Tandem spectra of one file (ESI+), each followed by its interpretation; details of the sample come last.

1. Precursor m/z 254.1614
very strong, >60%	195.114 [C10H15N2O2+]
strong, 25-60%	254.161 [precursor]
medium, 5-25%	70.065 [C4H8N+] / 98.060 [C5H8NO+] / 167.119 [C9H15N2O+] / 194.129 [C10H16N3O+] / 196.116
weak, <5%	125.072 [C6H9N2O+]
Annotation: Tentatively Verpacamide A, NC(N)=NCCCC1NC(=O)C2CCCN2C1=O or a related isomer (C11H19N5O2, [M+H]+). Likely class: Carboxylic acids and derivatives. (p = 0.60). It comes off at 272 s.
Chance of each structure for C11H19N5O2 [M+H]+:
- Verpacamide A, NC(N)=NCCCC1NC(=O)C2CCCN2C1=O (0.60)
- not listed (0.40)

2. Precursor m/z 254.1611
very strong, >60%	195.113 [C10H15N2O2+]
strong, 25-60%	254.161 [precursor]
medium, 5-25%	70.065 [C4H8N+] / 98.061 [C5H8NO+] / 125.071 [C6H9N2O+] / 167.119 / 194.129 [C10H16N3O+] / 196.117
weak, <5%	237.134
Annotation: Tentatively Verpacamide A, NC(N)=NCCCC1NC(=O)C2CCCN2C1=O or a related isomer (C11H19N5O2, [M+H]+). (p = 0.59). It comes off at 273 s.
Chance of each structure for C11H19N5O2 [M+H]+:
- Verpacamide A, NC(N)=NCCCC1NC(=O)C2CCCN2C1=O (0.59)
- not listed (0.41)

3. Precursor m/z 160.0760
very strong, >60%	160.076 [precursor]
strong, 25-60%	130.066 [C9H8N+]
medium, 5-25%	77.038 [C6H5+] / 103.055 [C8H7+] / 115.055 / 131.073 / 132.082 [C9H10N+] / 142.065 [C10H8N+] / 143.074 [C10H9N+•]
weak, <5%	76.030 / 89.038 [C7H5+] / 91.053 [C7H7+] / 104.050 / 105.047 / 117.059 / 118.065 / 128.049 [C9H6N+] / 129.057 / 133.084 / 141.056
Annotation: [M+H]+ of C10H9NO; best candidate, uncertain: quinolin-4-ylmethanol, OCc1ccnc2ccccc12. Likely class: Quinolines and derivatives. (p = 0.59). It comes off at 272 s.
Chance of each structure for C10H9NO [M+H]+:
- quinolin-4-ylmethanol, OCc1ccnc2ccccc12 (0.59)
- not listed (0.41)

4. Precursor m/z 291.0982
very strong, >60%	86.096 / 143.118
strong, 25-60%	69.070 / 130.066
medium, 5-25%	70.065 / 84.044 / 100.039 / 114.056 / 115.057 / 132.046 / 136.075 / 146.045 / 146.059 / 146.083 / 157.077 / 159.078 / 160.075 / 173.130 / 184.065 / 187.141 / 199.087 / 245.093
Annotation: Tentative composition C14H15N2O5+. A better scan would help confirm this. It comes off at 275 s.

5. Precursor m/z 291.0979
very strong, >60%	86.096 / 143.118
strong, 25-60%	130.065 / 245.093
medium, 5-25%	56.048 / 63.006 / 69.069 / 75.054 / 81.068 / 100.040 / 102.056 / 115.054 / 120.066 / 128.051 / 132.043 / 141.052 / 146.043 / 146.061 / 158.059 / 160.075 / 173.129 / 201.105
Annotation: Tentative composition C14H15N2O5+. A better scan would help confirm this. It comes off at 276 s.

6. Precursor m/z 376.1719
very strong, >60%	84.044 [C4H6NO+] / 86.097 [C5H12N+]
strong, 25-60%	102.056 / 118.088 / 201.124 [C9H17N2O3+] / 229.119 [C10H17N2O4+] / 231.098 [C9H15N2O5+]
medium, 5-25%	56.050 [C3H6N+] / 70.064 / 72.082 / 84.080 [C5H10N+] / 88.041 / 136.060 [C4H10NO4+] / 143.081 [C6H11N2O2+] / 147.076 [C5H11N2O3+] / 153.068 / 183.111 / 195.079 [C12H9N3+•] / 213.088 / 259.091 / 263.092 [C14H15O5+] / 312.157 [C14H22N3O5+]
Annotation: Tentative composition C15H26N3O8+. (p = 0.76). It comes off at 279 s.
Chance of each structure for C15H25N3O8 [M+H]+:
- Glu-Glu-Val, CC(C)C(NC(=O)C(CCC(=O)O)NC(=O)C(N)CCC(=O)O)C(=O)O (0.12)
- Glu-Asp-Leu, CC(C)CC(NC(=O)C(CC(=O)O)NC(=O)C(N)CCC(=O)O)C(=O)O (0.09)
- Leu-Asp-Glu, CC(C)CC(N)C(=O)NC(CC(=O)O)C(=O)NC(CCC(=O)O)C(=O)O (0.09)
- Glu-Asp-Ile, CCC(C)C(NC(=O)C(CC(=O)O)NC(=O)C(N)CCC(=O)O)C(=O)O (0.07)
- Asp-Ile-Glu, CCC(C)C(NC(=O)C(N)CC(=O)O)C(=O)NC(CCC(=O)O)C(=O)O (0.06)
- not listed (0.57)

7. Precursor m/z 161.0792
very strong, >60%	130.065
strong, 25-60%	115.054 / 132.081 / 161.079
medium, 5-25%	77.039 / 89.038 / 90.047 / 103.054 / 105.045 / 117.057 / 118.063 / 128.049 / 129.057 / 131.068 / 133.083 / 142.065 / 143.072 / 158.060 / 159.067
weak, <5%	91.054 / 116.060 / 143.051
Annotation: [M+H]+ of C10H9NO; best candidate, uncertain: quinolin-4-ylmethanol, OCc1ccnc2ccccc12. What was isolated is the M+1 isotope of that ion. (p = 0.52). It comes off at 271 s.

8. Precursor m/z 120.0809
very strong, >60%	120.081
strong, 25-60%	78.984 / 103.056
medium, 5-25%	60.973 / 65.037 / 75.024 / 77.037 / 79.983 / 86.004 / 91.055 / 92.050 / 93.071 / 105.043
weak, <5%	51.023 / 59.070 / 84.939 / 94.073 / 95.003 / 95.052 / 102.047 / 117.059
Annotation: Composition C8H10N+; not identified further. Possibly formed in the source. It comes off at 277 s.

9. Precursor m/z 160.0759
very strong, >60%	160.076 [precursor]
medium, 5-25%	115.054 [C9H7+] / 117.058 [C8H7N+•] / 130.065 [C9H8N+] / 132.081 [C9H10N+]
weak, <5%	77.039 [C6H5+] / 90.047 / 103.051 / 105.046 / 116.050 [C8H6N+] / 116.058 / 118.067 / 128.050 [C9H6N+] / 129.055 / 131.070 / 133.084 / 142.065 [C10H8N+] / 143.074 / 144.076 / 158.058
Annotation: [M+H]+ of C10H9NO; best candidate, uncertain: quinolin-4-ylmethanol, OCc1ccnc2ccccc12. Likely class: Quinolines and derivatives. (p = 0.60). It comes off at 273 s.
Chance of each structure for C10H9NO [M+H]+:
- quinolin-4-ylmethanol, OCc1ccnc2ccccc12 (0.60)
- not listed (0.40)

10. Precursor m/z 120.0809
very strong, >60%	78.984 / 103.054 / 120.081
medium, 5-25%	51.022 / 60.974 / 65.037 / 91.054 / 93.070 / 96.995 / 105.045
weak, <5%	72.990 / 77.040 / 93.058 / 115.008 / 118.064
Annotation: Composition C8H10N+; not identified further. Possibly formed in the source. It comes off at 276 s.

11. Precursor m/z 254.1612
very strong, >60%	195.113 [C10H15N2O2+]
strong, 25-60%	70.065 [C4H8N+]
medium, 5-25%	98.061 [C5H8NO+] / 125.072 [C6H9N2O+] / 167.118 [C9H15N2O+] / 194.128 [C10H16N3O+] / 196.116 / 254.162 [precursor]
weak, <5%	122.096 / 154.073
Annotation: Tentatively Verpacamide A, NC(N)=NCCCC1NC(=O)C2CCCN2C1=O or a related isomer (C11H19N5O2, [M+H]+). Likely class: Carboxylic acids and derivatives. (p = 0.53). It comes off at 273 s.
Chance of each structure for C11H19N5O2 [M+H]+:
- Verpacamide A, NC(N)=NCCCC1NC(=O)C2CCCN2C1=O (0.53)
- not listed (0.47)

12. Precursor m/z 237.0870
very strong, >60%	136.076 [C8H10NO+] / 146.061 [C9H8NO+] / 174.056 [C10H8NO2+]
strong, 25-60%	70.065 [C4H8N+] / 77.038 [C6H5+] / 91.056 / 94.065 [C6H8N+] / 117.058 [C8H7N+•] / 118.066 / 120.046 / 132.045 [C8H6NO+] / 192.064
medium, 5-25%	56.052 / 66.035 / 84.078 / 86.095 / 92.049 [C6H6N+] / 105.045 [C6H5N2+] / 128.051 / 150.055 [C8H8NO2+] / 202.051 / 220.058
Annotation: [M+H]+ of C11H12N2O4; best candidate, uncertain: Formylkynurenine, NC(CC(=O)c1ccccc1NC=O)C(=O)O. (p = 0.59). It comes off at 277 s.
Chance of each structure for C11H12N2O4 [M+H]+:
- Formylkynurenine, NC(CC(=O)c1ccccc1NC=O)C(=O)O (0.59)
- 4-(2-aminophenyl)-2-formamido-4-oxobutanoic acid, Nc1ccccc1C(=O)CC(NC=O)C(=O)O (0.10)
- not listed (0.31)

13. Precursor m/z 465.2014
very strong, >60%	56.049 [C3H6N+] / 74.059
strong, 25-60%	70.064 [C4H8N+] / 84.043 / 84.081 [C5H10N+] / 120.049 [C4H10NOS+] / 130.086 [C6H12NO2+] / 171.077 [C7H11N2O3+] / 199.107 [C9H15N2O3+] / 263.104
medium, 5-25%	60.081 [C3H10N+] / 73.095 / 74.024 [C2H4NO2+] / 85.034 / 110.070 / 122.060 [C7H8NO+] / 179.082 [C9H11N2O2+] / 203.105 [C11H13N3O+•] / 221.082 [C13H9N4+] / 228.068 / 249.090 / 324.068 [C15H16O6S+•]
Annotation: Likely formula C18H32N4O8S ([M+H]+, ion C18H33N4O8S+). Likely class: Polypeptides. A better scan would help confirm this. (p = 0.90). It comes off at 278 s.
Chance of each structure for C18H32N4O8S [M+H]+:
- CC(O)C(N)C(=O)NC(C(=O)NC(CCS(C)=O)C(=O)N1CCCC1C(=O)O)C(C)O (in silico) (0.12)
- not listed (0.88)

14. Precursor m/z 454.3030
very strong, >60%	70.065 [C4H8N+]
strong, 25-60%	183.150 [C10H19N2O+]
medium, 5-25%	69.069 / 84.081 [C5H10N+] / 86.097 [C5H12N+] / 98.060 [C5H8NO+] / 110.074 / 117.052 / 126.058 / 130.086 [C6H12NO2+] / 136.088 [C7H10N3+] / 147.112 / 160.081 / 181.048 / 211.145 [C11H19N2O2+] / 227.121 / 249.100 / 255.139 / 341.220 / 342.222 / 343.220 / 454.302 [precursor]
Annotation: Tentative composition C22H40N5O5+. (p = 0.64). It comes off at 278 s.

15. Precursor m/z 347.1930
very strong, >60%	86.096 [C5H12N+]
strong, 25-60%	217.082 [C8H13N2O5+]
medium, 5-25%	69.070 [C5H9+] / 74.060 [C3H8NO+] / 84.045 [C4H6NO+] / 87.055 [C3H7N2O+] / 87.099 / 102.056 [C4H8NO2+] / 120.066 [C4H10NO3+] / 130.050 [C5H8NO3+] / 136.039 [C7H6NO2+] / 175.070 / 183.114 / 203.104 / 216.099 [C8H14N3O4+] / 228.135 [C10H18N3O3+] / 234.109 [C8H16N3O5+]
weak, <5%	173.128 [C8H17N2O2+] / 200.057 / 200.140 [C9H18N3O2+] / 229.119 [C10H17N2O4+] / 231.099 [C9H15N2O5+]
Annotation: Tentatively Ile-Asn-Thr, CCC(C)C(N)C(=O)NC(CC(N)=O)C(=O)NC(C(=O)O)C(C)O or a related isomer (C14H26N4O6, [M+H]+). Likely class: Polypeptides. (p = 0.52). It comes off at 279 s.
Chance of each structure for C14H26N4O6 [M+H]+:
- Ile-Asn-Thr, CCC(C)C(N)C(=O)NC(CC(N)=O)C(=O)NC(C(=O)O)C(C)O (0.42)
- Leu-Asn-Thr, CC(C)CC(N)C(=O)NC(CC(N)=O)C(=O)NC(C(=O)O)C(C)O (0.07)
- not listed (0.51)

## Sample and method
Source: Pseudomonas aeruginosa
Mass spectrometer: timsTOF Pro
Study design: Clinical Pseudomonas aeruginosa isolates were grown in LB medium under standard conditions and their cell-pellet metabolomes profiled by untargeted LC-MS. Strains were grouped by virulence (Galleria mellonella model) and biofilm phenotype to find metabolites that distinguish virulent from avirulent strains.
Time: grown to OD600 about 2
Material: bacterial cell pellet
Strain: isolate CH2706
Extract: methanol
Medium: LB medium
Method: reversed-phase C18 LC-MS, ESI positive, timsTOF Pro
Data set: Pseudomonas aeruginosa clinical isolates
Keywords: Pseudomonas aeruginosa
